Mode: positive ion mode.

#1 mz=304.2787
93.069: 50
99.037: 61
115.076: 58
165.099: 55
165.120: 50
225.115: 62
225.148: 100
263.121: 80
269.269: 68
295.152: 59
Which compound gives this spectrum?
No formula scored well. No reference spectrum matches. Retention time: 5.1 min.

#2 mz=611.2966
109.060: 5
211.090: 5
267.159: 5
385.215: 3
423.197: 12 (C20H32NaO8+)
437.214: 8
577.344: 4
609.312: 6
609.362: 8
611.304: 100 (precursor)
What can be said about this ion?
Tentative composition C29H48NaO12+. Retention time: 5.1 min.

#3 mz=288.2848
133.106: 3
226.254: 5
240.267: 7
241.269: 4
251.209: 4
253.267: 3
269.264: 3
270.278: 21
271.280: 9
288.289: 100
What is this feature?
Mass differences fit H2O to 270.278. No formula scored well. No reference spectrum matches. Retention time: 5.3 min.

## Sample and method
Species: Mus musculus
Instrument: maXis
Preparation in this study: Mouse samples and SA113 culture extracts (EtOAc/CHCl3 or MeOH) analysed by LC-MS on a maXis qTOF instrument.
This injection: group: G3
Project: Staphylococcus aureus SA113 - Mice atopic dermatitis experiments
